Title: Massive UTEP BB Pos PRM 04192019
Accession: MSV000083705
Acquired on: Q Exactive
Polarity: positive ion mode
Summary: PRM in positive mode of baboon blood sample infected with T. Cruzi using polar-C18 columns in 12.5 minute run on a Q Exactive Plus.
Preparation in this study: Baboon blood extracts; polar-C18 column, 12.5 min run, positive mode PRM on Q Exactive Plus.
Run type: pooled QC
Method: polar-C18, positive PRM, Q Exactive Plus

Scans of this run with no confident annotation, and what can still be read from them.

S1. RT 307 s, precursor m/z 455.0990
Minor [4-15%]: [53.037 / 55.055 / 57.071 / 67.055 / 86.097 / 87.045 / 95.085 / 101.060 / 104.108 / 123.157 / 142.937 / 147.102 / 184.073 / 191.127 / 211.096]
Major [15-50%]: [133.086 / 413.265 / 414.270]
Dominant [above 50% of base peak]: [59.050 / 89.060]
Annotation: Fragments with one fitting formula: 89.060 C4H9O2+, 86.097 C5H12N+, 59.050 C3H7O+, 57.071 C4H9+, 55.055 C4H7+. No formula scored well. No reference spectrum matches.

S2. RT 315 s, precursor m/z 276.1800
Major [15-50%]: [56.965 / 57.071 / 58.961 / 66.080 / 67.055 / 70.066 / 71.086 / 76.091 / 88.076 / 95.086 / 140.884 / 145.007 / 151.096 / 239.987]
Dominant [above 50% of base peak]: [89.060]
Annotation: Tentative composition C13H26NO5+. A better scan would help confirm this. Confidence 0.83.

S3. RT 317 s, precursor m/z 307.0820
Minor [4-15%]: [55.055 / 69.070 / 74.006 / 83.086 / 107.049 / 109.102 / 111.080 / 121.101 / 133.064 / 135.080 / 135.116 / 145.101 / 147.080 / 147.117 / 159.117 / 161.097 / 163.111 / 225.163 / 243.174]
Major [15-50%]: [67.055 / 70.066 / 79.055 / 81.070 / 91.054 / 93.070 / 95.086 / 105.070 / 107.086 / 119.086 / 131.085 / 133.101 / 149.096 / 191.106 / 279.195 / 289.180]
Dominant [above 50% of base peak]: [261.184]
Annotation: Fragments with one fitting formula: 105.070 C8H9+, 95.086 C7H11+, 93.070 C7H9+, 81.070 C6H9+, 67.055 C5H7+. No formula scored well. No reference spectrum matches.

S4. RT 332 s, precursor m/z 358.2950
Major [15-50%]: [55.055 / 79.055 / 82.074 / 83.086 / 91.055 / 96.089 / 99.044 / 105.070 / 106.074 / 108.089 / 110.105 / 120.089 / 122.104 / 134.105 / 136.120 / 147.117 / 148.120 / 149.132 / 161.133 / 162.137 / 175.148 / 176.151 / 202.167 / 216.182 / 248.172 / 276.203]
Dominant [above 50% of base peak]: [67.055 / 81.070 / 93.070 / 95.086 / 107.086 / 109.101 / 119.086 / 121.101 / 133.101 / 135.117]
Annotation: Tentative composition C20H40NO4+. A better scan would help confirm this. Confidence 0.75.

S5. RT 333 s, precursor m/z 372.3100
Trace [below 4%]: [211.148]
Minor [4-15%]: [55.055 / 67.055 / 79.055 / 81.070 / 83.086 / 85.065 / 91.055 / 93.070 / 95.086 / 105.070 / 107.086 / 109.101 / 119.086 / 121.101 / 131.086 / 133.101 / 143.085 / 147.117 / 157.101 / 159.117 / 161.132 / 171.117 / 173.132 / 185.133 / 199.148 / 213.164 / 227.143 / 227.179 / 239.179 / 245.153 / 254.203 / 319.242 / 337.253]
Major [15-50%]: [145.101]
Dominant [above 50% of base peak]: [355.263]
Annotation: Tentative composition C21H42NO4+. A better scan would help confirm this. Some main peaks are unassigned, so the spectrum may be mixed.

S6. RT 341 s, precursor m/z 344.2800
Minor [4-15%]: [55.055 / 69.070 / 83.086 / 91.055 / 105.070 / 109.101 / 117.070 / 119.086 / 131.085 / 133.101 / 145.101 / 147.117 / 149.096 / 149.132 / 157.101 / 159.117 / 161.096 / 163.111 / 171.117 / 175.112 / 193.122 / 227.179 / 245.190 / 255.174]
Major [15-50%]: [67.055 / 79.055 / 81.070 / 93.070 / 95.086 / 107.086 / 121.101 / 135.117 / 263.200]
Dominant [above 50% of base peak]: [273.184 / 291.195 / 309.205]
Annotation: Composition C19H38NO4+; not identified further. A better scan would help confirm this. Confidence 0.95.

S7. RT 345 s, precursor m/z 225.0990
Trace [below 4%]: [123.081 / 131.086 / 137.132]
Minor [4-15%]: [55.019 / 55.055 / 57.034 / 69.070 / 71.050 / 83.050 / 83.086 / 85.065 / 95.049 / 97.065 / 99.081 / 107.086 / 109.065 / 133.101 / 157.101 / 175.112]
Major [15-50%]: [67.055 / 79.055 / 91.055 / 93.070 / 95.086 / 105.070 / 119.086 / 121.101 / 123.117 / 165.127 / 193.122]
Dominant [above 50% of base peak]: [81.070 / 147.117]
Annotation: Fragments with one fitting formula: 105.070 C8H9+, 95.086 C7H11+, 91.055 C7H7+, 81.070 C6H9+, 67.055 C5H7+. No formula scored well. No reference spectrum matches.

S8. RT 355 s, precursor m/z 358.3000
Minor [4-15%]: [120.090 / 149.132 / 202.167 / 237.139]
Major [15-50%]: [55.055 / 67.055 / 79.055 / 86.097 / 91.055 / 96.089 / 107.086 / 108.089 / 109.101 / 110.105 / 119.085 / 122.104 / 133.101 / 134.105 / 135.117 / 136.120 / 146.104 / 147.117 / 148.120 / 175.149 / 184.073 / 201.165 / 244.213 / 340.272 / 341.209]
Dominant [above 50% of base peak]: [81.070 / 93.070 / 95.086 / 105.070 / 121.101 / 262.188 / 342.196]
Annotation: Fragments with one fitting formula: 121.101 C9H13+, 105.070 C8H9+, 95.086 C7H11+, 93.070 C7H9+, 81.070 C6H9+. No formula scored well. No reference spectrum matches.

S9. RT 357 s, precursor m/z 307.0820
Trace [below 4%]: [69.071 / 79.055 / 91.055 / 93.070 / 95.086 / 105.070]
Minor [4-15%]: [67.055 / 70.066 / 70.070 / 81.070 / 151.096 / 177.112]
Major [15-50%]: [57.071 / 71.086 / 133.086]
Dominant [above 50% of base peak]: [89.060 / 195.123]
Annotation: Tentative composition C16H11N4O3+. The call may need more than this one scan.

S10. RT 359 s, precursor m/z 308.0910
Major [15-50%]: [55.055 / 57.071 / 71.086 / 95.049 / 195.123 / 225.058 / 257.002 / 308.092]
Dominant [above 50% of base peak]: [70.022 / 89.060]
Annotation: Tentative composition C16H15NNaO4+. Another ion of the same compound would help confirm this.

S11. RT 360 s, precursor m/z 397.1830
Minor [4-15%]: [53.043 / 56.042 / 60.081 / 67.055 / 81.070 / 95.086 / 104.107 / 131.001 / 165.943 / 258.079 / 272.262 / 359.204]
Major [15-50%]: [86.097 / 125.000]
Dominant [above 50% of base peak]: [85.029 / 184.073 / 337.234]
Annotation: Fragments with one fitting formula: 95.086 C7H11+, 86.097 C5H12N+, 85.029 C4H5O2+, 81.070 C6H9+, 60.081 C3H10N+. No formula scored well. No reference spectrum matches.

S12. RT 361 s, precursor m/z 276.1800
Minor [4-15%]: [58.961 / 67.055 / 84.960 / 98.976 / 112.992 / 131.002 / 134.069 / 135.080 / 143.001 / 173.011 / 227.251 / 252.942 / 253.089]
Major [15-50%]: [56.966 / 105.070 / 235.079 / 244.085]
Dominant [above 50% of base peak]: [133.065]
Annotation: Tentative composition C13H26NO5+. A better scan would help confirm this. Confidence 0.79.

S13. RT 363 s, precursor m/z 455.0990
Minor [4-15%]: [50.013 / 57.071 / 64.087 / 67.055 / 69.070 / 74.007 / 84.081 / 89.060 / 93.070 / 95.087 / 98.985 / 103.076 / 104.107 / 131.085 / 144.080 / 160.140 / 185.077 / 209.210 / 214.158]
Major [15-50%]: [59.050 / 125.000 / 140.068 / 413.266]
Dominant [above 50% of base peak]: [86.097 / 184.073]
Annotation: Fragments with one fitting formula: 104.107 C5H14NO+, 89.060 C4H9O2+, 86.097 C5H12N+, 67.055 C5H7+, 59.050 C3H7O+. No formula scored well. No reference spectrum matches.

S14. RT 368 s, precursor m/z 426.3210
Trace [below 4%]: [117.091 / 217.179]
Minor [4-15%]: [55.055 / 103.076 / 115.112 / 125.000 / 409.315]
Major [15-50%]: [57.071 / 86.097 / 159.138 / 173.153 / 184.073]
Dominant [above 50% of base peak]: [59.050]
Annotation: Fragments with one fitting formula: 86.097 C5H12N+, 59.050 C3H7O+, 57.071 C4H9+, 55.055 C4H7+. No formula scored well. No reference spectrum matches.

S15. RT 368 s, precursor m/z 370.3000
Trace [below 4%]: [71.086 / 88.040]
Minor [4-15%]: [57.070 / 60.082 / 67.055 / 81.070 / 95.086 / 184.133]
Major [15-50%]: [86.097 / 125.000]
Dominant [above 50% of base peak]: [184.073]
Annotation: Fragments with one fitting formula: 95.086 C7H11+, 86.097 C5H12N+, 81.070 C6H9+, 60.082 C3H10N+, 57.070 C4H9+. No formula scored well. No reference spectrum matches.

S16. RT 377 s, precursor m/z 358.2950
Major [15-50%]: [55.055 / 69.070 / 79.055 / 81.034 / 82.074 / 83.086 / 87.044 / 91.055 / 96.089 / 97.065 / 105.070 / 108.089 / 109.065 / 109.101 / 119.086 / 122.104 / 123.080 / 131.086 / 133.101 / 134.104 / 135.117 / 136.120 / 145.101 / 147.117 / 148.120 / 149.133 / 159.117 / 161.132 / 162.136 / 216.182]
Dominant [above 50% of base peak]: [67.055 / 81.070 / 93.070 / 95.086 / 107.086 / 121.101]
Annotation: Composition C20H40NO4+; not identified further. A better scan would help confirm this. Confidence 0.96.
